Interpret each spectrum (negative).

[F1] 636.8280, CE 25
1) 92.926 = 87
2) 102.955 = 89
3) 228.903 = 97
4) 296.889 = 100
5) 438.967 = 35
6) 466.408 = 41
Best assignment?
Likely inorganic or metal-containing ion. Estimated probability 0.80. Elutes at 908 s.

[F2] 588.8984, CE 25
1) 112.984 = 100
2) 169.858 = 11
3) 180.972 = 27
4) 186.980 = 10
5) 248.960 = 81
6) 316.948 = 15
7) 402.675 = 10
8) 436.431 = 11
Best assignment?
Likely inorganic or metal-containing ion. Estimated probability 0.80. Elutes at 911 s.

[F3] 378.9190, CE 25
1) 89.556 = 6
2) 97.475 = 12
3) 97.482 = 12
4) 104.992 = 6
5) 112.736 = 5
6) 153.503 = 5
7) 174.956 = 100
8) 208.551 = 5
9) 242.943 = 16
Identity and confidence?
Likely inorganic or metal-containing ion. A better scan would help confirm this. Estimated probability 0.78. Elutes at 913 s.

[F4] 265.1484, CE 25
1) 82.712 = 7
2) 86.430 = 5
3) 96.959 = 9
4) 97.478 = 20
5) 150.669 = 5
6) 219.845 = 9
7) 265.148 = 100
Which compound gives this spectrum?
Likely inorganic or metal-containing ion. A better scan would help confirm this. Estimated probability 0.78. Elutes at 913 s.

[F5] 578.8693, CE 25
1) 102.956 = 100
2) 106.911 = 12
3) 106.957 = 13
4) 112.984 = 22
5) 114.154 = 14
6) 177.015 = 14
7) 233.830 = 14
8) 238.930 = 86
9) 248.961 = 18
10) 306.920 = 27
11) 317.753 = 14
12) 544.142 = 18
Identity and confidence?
Likely inorganic or metal-containing ion. Estimated probability 0.80. Elutes at 916 s.

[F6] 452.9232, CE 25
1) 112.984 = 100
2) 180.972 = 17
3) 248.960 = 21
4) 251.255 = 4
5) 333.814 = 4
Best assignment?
Likely inorganic or metal-containing ion. Estimated probability 0.80. Elutes at 919 s.

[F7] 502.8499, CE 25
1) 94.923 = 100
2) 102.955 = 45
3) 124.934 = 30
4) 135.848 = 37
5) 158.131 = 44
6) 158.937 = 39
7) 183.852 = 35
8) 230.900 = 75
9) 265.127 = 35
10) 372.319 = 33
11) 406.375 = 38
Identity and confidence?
Likely inorganic or metal-containing ion. Estimated probability 0.65. Elutes at 919 s.

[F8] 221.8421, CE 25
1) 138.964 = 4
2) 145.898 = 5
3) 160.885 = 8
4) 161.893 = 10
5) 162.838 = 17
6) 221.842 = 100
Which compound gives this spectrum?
Likely inorganic or metal-containing ion. Estimated probability 0.80. Elutes at 920 s.

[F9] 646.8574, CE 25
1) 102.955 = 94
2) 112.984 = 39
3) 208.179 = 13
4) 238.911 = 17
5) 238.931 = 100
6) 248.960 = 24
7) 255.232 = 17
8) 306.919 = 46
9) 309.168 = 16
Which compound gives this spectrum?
Likely inorganic or metal-containing ion. Estimated probability 0.80. Elutes at 921 s.

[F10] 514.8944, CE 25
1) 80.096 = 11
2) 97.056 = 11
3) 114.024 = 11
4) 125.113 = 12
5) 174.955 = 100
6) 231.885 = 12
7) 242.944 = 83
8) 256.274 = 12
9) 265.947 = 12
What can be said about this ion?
Likely inorganic or metal-containing ion. Estimated probability 0.65. Elutes at 921 s.

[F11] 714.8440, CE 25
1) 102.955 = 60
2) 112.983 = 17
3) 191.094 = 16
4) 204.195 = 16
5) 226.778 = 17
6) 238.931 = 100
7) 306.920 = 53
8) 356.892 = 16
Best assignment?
Probably not a sample metabolite as such: salt cluster ion, C10H10O20ClNa10-. Estimated probability 0.77. Elutes at 921 s.

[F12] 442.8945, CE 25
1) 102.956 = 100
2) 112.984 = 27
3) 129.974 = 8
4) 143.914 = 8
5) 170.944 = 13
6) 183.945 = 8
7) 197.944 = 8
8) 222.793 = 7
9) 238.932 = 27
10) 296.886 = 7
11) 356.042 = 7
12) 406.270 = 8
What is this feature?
Likely inorganic or metal-containing ion. Estimated probability 0.80. Elutes at 922 s.

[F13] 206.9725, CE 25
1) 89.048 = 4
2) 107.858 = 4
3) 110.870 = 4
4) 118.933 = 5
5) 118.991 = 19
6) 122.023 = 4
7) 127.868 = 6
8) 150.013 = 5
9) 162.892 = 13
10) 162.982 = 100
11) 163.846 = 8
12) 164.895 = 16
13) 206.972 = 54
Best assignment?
Likely inorganic or metal-containing ion. Estimated probability 0.80. Elutes at 922 s.

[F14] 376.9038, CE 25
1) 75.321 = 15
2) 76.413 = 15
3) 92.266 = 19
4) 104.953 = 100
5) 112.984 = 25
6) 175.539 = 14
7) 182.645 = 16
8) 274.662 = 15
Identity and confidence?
Likely inorganic or metal-containing ion. Estimated probability 0.80. Elutes at 923 s.

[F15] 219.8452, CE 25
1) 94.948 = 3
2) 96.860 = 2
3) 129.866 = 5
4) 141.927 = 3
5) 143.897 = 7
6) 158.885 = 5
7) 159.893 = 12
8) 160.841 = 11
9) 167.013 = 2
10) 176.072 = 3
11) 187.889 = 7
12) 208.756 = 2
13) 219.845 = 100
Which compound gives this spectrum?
Likely inorganic or metal-containing ion. Estimated probability 0.80. Elutes at 926 s.

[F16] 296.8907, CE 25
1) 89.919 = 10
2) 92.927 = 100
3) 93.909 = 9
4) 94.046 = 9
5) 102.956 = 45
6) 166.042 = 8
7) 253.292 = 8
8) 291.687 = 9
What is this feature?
Likely inorganic or metal-containing ion. Estimated probability 0.65. Elutes at 926 s.

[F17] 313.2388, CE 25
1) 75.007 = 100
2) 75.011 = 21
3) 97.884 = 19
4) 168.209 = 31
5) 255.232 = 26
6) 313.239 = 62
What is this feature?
Tentative composition C18H33O4-. Much of the strong signal is not assigned to this ion. Elutes at 928 s.

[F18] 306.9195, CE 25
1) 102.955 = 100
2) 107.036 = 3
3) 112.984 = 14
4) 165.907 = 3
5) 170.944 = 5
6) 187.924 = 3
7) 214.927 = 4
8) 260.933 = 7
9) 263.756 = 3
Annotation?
Likely inorganic or metal-containing ion. Estimated probability 0.80. Elutes at 929 s.

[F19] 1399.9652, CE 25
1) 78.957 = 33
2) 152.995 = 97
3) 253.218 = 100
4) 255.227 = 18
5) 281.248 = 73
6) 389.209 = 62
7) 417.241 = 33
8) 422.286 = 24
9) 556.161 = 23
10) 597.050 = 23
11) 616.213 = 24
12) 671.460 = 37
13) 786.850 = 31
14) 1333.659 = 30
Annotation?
Tentative composition C77H141O17P2-. A better scan would help confirm this. Estimated probability 0.69. Elutes at 929 s.
Fragment ions: m/z 152.995 C3H6O5P- | m/z 253.218 C16H29O2- | m/z 281.248 C18H33O2- | m/z 389.209 C19H34O6P- | m/z 417.241 C21H38O6P-

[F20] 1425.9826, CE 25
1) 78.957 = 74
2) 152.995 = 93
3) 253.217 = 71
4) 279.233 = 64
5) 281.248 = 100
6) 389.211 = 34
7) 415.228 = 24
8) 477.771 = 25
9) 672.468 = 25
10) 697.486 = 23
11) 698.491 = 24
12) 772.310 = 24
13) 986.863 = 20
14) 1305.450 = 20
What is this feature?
Tentative composition C79H143O17P2-. A better scan would help confirm this. Elutes at 932 s.

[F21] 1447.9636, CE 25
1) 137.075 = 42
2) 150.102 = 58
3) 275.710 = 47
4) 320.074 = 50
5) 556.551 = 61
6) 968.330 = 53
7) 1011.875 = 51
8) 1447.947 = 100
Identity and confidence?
Tentative composition C79H142NaO17P2-. This ion alone may not settle the call. Elutes at 933 s.

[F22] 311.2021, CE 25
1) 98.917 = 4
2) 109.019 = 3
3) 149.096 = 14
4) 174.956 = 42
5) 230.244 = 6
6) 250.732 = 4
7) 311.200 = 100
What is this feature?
Tentative composition C21H27O2-. A better scan would help confirm this. Elutes at 935 s.

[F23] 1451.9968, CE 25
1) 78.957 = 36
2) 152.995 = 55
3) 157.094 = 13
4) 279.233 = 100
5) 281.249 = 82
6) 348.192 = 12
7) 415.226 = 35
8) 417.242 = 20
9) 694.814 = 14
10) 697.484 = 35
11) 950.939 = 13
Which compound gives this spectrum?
Tentative composition C81H145O17P2-. Estimated probability 0.66. Elutes at 935 s.
Fragment ions: m/z 152.995 C3H6O5P- | m/z 279.233 C18H31O2- | m/z 281.249 C18H33O2- | m/z 415.226 C21H36O6P- | m/z 417.242 C21H38O6P- | m/z 950.939 C65H122O3-•

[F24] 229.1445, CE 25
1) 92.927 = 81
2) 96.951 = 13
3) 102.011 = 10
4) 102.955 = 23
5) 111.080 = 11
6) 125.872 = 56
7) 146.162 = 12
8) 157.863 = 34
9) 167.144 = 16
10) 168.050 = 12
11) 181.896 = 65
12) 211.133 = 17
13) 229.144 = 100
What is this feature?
Tentative composition C12H21O4-. This spectrum alone may not be enough to confirm it. Much of the strong signal is not assigned to this ion. Elutes at 939 s.

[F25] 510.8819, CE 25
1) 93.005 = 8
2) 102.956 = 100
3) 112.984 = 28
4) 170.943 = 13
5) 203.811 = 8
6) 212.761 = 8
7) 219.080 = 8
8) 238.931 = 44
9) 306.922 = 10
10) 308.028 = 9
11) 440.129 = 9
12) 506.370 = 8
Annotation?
Likely inorganic or metal-containing ion. Estimated probability 0.80. Elutes at 940 s.

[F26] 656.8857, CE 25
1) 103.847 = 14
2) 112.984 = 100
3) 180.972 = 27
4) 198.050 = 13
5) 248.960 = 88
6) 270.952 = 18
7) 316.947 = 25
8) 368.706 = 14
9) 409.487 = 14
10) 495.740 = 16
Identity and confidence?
Likely inorganic or metal-containing ion. Estimated probability 0.80. Elutes at 940 s.

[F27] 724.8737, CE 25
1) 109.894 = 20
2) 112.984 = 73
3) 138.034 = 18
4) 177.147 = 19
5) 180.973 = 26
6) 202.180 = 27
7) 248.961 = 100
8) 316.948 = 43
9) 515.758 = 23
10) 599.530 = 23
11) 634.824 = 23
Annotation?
Probably not a sample metabolite as such: salt cluster ion, C11H7O18F6Na8-. Estimated probability 0.87. Elutes at 942 s.

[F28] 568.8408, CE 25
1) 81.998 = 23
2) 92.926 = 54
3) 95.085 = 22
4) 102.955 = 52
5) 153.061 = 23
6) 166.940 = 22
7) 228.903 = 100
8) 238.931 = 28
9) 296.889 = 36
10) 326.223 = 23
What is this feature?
Likely inorganic or metal-containing ion. Estimated probability 0.80. Elutes at 942 s.

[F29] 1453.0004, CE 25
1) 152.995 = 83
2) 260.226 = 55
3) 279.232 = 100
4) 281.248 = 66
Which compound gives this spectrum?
Tentative composition C81H145O17P2-. Class: Glycerophospholipids. The selected precursor is its M+1 isotope peak. Estimated probability 0.72. Elutes at 944 s.

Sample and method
Sample origin: Homo sapiens
Mass spectrometer: Thermo Q Exactive Orbitrap
Sample: blank injection
Study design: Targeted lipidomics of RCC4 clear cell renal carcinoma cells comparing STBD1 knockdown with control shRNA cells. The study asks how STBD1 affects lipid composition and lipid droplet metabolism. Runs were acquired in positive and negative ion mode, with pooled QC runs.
Genotype: control shRNA (shNC)
Material: renal cancer cells
Medium: DMEM with 10% fetal bovine serum
Extract: methanol-chloroform lipid extraction
Method: negative ion mode
Strain: RCC4
Project: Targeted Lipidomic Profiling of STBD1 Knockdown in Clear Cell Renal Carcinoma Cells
